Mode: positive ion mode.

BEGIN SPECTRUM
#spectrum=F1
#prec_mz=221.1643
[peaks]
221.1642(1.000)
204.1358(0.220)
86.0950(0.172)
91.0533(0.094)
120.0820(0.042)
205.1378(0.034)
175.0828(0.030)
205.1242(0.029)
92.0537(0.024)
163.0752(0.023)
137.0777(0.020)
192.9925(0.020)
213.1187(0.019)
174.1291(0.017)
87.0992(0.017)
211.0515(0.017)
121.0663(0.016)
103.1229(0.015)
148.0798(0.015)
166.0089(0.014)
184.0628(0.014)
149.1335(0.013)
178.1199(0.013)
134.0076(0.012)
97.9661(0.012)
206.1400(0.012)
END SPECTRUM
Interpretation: Ion formula C13H21N2O+; adduct and structure open. This scan alone may not settle the call. RT = 2.5 min

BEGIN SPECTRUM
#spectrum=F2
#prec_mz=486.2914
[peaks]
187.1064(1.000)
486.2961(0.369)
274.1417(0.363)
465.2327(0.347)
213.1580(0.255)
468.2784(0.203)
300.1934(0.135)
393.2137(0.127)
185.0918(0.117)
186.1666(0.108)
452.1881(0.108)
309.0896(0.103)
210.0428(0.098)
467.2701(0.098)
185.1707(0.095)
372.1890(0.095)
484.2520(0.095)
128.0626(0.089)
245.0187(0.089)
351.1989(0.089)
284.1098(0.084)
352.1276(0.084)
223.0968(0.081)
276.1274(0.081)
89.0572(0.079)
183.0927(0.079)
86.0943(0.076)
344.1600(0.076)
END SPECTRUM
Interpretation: Ion formula probably C22H40N5O7+. RT = 2.5 min.
Peak formulas, by exact mass: 468.2784 C22H38N5O6+ (loss of H2O); 372.1890 C20H26N3O4+ (loss of C2H14N2O3); 351.1989 C17H27N4O4+ (loss of C5H13NO3); 300.1934 C19H26NO2+ (loss of C3H14N4O5); 276.1274 C9H18N5O5+; 223.0968 C13H11N4+; 213.1580 C11H21N2O2+; 187.1064 C8H15N2O3+; 185.0918 C8H13N2O3+

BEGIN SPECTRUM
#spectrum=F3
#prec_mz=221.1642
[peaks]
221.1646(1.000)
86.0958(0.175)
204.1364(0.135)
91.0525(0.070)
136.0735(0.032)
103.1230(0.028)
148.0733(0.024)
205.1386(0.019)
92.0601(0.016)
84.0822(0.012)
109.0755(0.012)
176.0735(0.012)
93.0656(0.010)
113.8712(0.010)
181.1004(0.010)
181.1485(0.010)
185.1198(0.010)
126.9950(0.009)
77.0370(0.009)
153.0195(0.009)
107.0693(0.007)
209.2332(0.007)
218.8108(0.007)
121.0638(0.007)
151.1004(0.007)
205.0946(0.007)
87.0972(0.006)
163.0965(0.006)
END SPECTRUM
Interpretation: Ion C13H21N2O+, likely [M+H]+ of C13H20N2O; structure open. This scan alone may not settle the call. RT = 2.5 min.
Peak formulas, by exact mass: 221.1646 C13H21N2O+ (precursor); 204.1364 C13H18NO+ (loss of NH3); 109.0755 C6H9N2+ (loss of C7H12O); 103.1230 C5H15N2+ (loss of C8H6O); 86.0958 C5H12N+ (loss of C8H9NO)
Ranked candidates for C13H20N2O [M+H]+: prilocaine, CCCNC(C)C(=O)Nc1ccccc1C (9%); N-(5-aminopentyl)-2-phenylacetamide, NCCCCCNC(=O)Cc1ccccc1 (in silico) (5%); N-(5-aminopentan-2-yl)-2-phenylacetamide, CC(CCCN)NC(=O)Cc1ccccc1 (3%); something else (83%)

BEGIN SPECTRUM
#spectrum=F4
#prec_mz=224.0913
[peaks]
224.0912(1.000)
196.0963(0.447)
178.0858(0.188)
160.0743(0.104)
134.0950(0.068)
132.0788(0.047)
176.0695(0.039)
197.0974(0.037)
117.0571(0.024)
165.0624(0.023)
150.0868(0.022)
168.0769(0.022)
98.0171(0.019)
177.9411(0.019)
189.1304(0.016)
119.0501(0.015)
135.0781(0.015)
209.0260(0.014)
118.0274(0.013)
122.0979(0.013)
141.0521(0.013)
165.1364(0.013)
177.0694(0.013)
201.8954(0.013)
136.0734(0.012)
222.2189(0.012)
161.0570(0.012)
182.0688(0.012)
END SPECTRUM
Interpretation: Ion C11H14NO4+, likely [M+H]+ of C11H13NO4; structure open. RT = 2.6 min.
Peak formulas, by exact mass: 224.0912 C11H14NO4+ (precursor); 196.0963 C10H14NO3+ (loss of CO); 178.0858 C10H12NO2+ (loss of CH2O2); 176.0695 C10H10NO2+ (loss of CH4O2); 160.0743 C10H10NO+ (loss of CH2O2 + H2O); 134.0950 C9H12N+ (loss of C2H2O4)

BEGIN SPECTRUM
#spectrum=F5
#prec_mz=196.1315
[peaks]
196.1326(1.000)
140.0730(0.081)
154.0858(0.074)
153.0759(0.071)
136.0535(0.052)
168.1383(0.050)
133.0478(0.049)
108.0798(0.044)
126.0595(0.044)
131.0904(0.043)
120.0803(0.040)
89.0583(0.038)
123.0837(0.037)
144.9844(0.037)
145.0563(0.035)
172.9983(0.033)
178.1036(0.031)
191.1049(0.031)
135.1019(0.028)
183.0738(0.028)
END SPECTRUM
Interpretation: Ion formula C11H18NO2+; adduct and structure open. This scan alone may not settle the call. RT = 2.6 min

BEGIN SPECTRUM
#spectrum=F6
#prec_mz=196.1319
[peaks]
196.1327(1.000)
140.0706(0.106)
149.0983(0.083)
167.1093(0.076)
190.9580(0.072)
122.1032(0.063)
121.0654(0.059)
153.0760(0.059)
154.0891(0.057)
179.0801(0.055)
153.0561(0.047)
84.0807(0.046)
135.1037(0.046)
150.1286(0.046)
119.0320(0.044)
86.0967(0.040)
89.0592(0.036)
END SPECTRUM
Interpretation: Ion formula C11H18NO2+; adduct and structure open. This scan alone may not settle the call. RT = 2.7 min

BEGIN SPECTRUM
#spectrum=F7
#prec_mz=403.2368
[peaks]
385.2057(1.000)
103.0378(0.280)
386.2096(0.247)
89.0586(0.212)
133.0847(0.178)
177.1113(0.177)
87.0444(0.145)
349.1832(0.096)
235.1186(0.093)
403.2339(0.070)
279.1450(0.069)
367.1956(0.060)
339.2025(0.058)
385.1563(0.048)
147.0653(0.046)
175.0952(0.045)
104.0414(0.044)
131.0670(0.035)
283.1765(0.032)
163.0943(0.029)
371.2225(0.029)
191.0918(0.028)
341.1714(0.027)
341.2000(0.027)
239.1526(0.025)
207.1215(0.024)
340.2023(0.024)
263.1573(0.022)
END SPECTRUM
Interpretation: Probably not a sample metabolite as such: magnesium adduct ion, MgC14H36N4O6Na+. RT = 2.7 min

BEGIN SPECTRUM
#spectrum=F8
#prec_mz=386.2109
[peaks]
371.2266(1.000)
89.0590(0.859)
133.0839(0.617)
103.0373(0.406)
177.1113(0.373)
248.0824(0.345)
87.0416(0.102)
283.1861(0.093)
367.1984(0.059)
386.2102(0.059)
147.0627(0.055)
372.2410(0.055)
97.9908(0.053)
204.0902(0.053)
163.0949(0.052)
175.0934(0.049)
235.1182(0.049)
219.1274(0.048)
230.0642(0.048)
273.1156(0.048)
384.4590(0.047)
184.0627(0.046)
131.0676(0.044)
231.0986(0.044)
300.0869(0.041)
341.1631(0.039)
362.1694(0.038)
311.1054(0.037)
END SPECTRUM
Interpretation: Probably not a sample metabolite as such: magnesium adduct ion, MgC13H34N2O9+. This scan alone may not settle the call. RT = 2.7 min

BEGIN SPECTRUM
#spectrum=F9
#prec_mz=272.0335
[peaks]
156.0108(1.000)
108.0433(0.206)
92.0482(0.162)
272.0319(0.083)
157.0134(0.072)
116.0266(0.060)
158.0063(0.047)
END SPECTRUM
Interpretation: [M+H]+ of C9H10N4O2S2; best candidate, uncertain: sulfamethizole, Cc1nnc(NS(=O)(=O)c2ccc(N)cc2)s1. What was isolated is the M+1 isotope of that ion. RT = 2.8 min

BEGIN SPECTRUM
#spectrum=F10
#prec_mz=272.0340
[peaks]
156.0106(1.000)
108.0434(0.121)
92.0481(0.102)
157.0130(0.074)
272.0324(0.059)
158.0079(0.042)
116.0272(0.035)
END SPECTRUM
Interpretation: [M+H]+ of C9H10N4O2S2, probably sulfamethizole, Cc1nnc(NS(=O)(=O)c2ccc(N)cc2)s1. What was isolated is the M+1 isotope of that ion. RT = 2.8 min

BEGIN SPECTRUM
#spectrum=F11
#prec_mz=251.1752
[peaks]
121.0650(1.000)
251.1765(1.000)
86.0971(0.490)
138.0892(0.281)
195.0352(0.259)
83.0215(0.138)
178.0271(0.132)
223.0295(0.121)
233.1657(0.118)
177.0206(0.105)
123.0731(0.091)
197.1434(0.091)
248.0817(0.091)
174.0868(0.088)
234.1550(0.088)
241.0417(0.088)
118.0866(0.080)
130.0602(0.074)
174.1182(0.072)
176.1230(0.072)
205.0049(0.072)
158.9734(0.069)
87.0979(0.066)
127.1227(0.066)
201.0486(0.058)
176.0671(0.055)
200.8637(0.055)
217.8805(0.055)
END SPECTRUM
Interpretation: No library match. Formula: undetermined. By mass alone: 127.1227 C7H15N2+, 121.0650 C8H9O+. RT = 2.8 min

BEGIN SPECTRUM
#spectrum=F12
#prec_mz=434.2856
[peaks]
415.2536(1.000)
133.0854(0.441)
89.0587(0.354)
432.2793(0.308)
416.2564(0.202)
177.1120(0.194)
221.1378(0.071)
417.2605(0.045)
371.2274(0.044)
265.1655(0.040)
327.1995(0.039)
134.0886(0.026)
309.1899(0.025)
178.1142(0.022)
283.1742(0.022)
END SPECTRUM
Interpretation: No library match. Formula: undetermined. By mass alone: 133.0854 C6H13O3+, 89.0587 C4H9O2+. Often a marker: 133.0854 (polyethylene glycol unit), 89.0587 (polyethylene glycol unit); isomers are possible. RT = 2.8 min

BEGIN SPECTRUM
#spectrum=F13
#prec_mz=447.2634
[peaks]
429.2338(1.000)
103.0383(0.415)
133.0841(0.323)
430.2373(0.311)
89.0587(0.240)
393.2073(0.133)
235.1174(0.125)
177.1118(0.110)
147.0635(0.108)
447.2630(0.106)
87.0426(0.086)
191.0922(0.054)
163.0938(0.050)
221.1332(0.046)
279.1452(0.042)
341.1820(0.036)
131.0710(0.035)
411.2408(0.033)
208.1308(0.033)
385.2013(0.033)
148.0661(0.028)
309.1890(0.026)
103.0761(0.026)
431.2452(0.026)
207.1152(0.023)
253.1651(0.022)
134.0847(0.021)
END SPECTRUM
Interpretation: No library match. Formula: undetermined. By mass alone: 103.0383 C4H7O3+, 89.0587 C4H9O2+, 87.0426 C4H7O2+. Often a marker: 89.0587 (polyethylene glycol unit); isomers are possible. RT = 2.8 min

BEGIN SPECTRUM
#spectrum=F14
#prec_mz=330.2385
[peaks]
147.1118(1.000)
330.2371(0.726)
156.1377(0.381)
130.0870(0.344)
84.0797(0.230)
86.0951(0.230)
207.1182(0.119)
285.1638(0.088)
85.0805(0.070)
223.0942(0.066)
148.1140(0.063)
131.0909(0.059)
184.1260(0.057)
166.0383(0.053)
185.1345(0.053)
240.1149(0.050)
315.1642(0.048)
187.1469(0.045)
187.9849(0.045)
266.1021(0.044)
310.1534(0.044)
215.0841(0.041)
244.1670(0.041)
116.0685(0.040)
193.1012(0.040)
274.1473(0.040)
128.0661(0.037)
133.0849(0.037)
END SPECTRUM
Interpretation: Ion formula probably C16H32N3O4+. RT = 2.8 min.
Peak formulas, by exact mass: 330.2371 C16H32N3O4+ (precursor); 187.1469 C14H19+ (loss of C2H13N3O4); 156.1377 C9H18NO+ (loss of C7H14N2O3); 147.1118 C6H15N2O2+ (loss of C10H17NO2); 86.0951 C5H12N+; 84.0797 C5H10N+

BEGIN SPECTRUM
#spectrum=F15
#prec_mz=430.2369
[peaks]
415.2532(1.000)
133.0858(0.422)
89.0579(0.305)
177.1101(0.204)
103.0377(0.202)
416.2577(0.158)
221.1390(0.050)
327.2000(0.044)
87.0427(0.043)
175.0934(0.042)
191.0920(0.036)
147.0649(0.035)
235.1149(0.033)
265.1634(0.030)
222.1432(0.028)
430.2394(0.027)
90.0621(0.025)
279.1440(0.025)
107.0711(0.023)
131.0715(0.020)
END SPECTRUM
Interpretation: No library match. Formula: undetermined. By mass alone: 133.0858 C6H13O3+, 103.0377 C4H7O3+. Often a marker: 133.0858 (polyethylene glycol unit); isomers are possible. RT = 2.8 min

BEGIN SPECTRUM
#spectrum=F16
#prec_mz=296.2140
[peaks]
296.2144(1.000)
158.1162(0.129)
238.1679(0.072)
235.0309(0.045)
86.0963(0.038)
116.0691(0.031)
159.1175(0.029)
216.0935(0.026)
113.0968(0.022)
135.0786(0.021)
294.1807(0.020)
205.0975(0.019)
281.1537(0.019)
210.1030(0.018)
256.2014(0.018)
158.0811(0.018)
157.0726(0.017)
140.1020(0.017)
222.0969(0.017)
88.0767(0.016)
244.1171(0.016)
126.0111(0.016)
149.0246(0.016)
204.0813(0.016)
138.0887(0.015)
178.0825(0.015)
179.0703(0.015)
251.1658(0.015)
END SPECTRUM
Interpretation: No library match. Formula: undetermined. By mass alone: 86.0963 C5H12N+. Often a marker: 86.0963 (leucine or isoleucine immonium); isomers are possible. RT = 2.9 min

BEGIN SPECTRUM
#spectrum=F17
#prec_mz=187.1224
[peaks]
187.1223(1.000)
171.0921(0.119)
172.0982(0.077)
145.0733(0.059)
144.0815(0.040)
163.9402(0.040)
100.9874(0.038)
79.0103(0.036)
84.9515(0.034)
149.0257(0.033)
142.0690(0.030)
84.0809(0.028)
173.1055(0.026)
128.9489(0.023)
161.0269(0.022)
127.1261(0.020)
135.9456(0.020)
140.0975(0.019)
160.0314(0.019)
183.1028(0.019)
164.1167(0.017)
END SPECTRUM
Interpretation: Ion formula probably C12H15N2+. This scan alone may not settle the call. RT = 2.9 min

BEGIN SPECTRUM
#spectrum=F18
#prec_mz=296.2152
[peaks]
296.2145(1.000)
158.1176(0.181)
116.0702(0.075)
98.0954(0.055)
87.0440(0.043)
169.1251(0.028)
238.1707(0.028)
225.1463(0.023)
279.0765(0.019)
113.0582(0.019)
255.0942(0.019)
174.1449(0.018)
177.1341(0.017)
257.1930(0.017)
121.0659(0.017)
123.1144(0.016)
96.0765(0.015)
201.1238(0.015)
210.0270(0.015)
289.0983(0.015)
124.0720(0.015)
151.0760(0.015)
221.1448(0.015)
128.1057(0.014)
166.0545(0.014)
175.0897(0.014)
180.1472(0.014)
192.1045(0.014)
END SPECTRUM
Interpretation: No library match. Formula: undetermined. By mass alone: 98.0954 C6H12N+, 87.0440 C4H7O2+. RT = 3.0 min

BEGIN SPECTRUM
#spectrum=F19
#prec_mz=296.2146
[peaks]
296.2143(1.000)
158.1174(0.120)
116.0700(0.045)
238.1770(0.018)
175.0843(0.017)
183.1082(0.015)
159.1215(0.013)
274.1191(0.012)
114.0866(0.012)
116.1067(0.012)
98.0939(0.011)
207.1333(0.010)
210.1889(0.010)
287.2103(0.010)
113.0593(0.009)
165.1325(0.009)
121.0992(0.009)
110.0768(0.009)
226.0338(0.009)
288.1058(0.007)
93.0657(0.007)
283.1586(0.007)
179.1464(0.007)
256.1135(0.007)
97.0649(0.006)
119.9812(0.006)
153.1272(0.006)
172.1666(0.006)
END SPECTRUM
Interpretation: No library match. Formula: undetermined. RT = 3.0 min

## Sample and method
Species: Homo sapiens
Instrument: maXis impact HD
This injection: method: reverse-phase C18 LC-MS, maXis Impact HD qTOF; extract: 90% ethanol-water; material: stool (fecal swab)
Title: American Gut Phase 1 - Metabolomics
Accession: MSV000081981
